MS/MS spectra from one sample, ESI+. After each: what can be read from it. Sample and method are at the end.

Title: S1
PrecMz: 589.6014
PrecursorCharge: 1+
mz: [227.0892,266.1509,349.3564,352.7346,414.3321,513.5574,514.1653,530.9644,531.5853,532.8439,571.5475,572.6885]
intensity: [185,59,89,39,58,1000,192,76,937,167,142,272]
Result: Likely inorganic or metal-containing ion. Confidence 0.65. Elutes at 1219 s.

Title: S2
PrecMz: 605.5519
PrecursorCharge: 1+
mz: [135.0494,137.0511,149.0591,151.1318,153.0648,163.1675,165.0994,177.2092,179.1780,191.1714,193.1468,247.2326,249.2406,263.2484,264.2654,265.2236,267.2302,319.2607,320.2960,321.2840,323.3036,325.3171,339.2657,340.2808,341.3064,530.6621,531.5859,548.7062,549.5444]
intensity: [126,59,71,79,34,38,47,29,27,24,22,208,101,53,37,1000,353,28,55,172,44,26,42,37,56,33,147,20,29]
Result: The ion is C39H73O4+. This scan alone may not settle the call. Some main peaks are unassigned, so the spectrum may be mixed. Elutes at 1076 s.

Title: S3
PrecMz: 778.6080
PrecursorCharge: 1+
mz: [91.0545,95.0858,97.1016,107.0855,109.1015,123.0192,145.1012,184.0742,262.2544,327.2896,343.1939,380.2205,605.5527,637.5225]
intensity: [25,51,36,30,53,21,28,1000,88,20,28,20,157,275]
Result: Low-mass fragments fit 109.1015 C8H13+, 95.0858 C7H11+. No formula scored well. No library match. Elutes at 1187 s.

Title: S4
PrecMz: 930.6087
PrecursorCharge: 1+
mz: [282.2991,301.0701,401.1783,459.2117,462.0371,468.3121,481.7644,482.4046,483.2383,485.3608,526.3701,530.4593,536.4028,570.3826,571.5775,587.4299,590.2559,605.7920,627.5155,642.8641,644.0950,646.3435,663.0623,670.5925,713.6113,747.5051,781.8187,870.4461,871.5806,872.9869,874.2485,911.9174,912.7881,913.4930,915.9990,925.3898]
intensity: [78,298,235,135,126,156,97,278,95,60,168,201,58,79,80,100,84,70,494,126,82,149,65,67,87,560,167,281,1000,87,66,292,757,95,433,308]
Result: Best ion formula, uncertain: C49H89NO13P+. Elutes at 1106 s.

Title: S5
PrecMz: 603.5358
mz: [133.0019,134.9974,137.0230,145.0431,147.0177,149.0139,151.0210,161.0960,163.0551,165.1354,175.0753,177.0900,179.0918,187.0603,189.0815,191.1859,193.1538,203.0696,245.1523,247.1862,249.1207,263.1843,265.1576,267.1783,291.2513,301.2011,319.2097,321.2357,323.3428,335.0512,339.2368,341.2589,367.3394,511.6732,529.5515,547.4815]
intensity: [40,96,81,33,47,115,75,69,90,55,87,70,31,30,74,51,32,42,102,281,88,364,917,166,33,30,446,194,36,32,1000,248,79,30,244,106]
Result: The ion is C39H71O4+. This scan alone may not settle the call. Some main peaks are unassigned, so the spectrum may be mixed. Elutes at 1079 s.

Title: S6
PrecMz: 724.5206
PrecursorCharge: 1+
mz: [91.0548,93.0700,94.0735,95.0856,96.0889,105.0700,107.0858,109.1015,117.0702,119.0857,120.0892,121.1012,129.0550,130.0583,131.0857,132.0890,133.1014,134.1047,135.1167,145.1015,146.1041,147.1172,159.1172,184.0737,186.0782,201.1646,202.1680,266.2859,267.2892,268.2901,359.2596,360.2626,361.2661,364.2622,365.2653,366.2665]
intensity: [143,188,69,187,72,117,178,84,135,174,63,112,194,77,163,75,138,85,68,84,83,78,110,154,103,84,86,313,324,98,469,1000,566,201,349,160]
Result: The ion is C41H73NO7P+. Class: Glycerophospholipids. The selected precursor is its M+2 isotope peak. Confidence 0.95. Elutes at 1163 s.

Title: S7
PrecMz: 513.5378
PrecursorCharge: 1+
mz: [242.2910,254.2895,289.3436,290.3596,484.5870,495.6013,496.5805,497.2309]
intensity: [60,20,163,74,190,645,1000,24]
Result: Likely inorganic or metal-containing ion. This scan alone may not settle the call. Confidence 0.78. Elutes at 1217 s.

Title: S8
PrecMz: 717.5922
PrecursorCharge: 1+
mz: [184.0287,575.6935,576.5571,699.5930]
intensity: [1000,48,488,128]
ion: ["C8H9O3P+•",null,null,null]
Result: Tentatively the lipid SM 35:1;O2 (C40H81N2O6P, [M+H]+). This scan alone may not settle the call. Confidence 0.69. Elutes at 1196 s.

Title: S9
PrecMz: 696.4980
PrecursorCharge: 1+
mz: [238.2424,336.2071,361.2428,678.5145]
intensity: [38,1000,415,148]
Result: The ion is C39H71NO7P+. Class: Glycerophospholipids. This scan alone may not settle the call. Confidence 0.98. Elutes at 1121 s.

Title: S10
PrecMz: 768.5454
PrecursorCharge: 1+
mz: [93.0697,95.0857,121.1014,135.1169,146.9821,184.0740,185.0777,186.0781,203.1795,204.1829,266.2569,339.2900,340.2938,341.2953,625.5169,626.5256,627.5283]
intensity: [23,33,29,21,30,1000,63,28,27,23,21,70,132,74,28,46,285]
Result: Best ion formula, uncertain: C43H77NO8P+. The selected precursor is its M+2 isotope peak. Confidence 0.57. Elutes at 1189 s.

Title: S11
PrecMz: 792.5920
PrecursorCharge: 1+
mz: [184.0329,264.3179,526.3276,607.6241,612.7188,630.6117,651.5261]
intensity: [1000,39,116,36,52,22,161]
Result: Best ion formula, uncertain: C46H83NO7P+. This scan alone may not settle the call. Elutes at 1214 s.

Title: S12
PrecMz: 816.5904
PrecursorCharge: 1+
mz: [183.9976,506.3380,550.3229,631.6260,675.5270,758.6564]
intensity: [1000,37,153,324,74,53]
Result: Best ion formula, uncertain: C48H83NO7P+. This scan alone may not settle the call. Some main peaks are unassigned, so the spectrum may be mixed. Elutes at 1186 s.

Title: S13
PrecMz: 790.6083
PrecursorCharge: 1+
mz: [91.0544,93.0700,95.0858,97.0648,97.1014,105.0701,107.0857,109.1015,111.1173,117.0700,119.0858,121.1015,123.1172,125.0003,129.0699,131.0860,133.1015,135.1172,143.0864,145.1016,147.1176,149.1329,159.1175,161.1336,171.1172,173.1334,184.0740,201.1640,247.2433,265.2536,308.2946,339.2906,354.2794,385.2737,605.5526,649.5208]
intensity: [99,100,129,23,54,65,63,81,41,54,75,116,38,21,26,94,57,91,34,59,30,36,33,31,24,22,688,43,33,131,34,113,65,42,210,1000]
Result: Low-mass fragments fit 145.1016 C11H13+, 135.1172 C10H15+, 133.1015 C10H13+, 131.0860 C10H11+, 121.1015 C9H13+, 119.0858 C9H11+, 117.0700 C9H9+, 109.1015 C8H13+, 107.0857 C8H11+, 105.0701 C8H9+, 97.1014 C7H13+, 95.0858 C7H11+, 93.0700 C7H9+, 91.0544 C7H7+. No formula scored well. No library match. Elutes at 1161 s.

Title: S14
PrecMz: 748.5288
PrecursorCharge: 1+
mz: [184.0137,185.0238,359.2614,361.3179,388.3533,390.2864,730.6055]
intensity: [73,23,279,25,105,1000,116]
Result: Best ion formula, uncertain: C43H75NO7P+. Elutes at 1179 s.

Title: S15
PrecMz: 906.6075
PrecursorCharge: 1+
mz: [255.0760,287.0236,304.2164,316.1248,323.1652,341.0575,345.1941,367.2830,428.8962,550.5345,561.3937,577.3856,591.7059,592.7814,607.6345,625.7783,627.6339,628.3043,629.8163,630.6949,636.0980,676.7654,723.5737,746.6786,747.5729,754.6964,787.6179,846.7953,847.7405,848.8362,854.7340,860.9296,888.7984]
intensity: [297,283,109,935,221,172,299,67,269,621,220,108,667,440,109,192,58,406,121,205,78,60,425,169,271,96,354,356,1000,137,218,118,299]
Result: Best ion formula, uncertain: C47H89NO13P+. This scan alone may not settle the call. Elutes at 1110 s.

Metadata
Organism: Homo sapiens
MS platform: LTQ Orbitrap Velos
Sample metadata: treatment: SARS-CoV-2 infection (USA-WA1/2020); strain: HEK293T-ACE2; material: cells
Data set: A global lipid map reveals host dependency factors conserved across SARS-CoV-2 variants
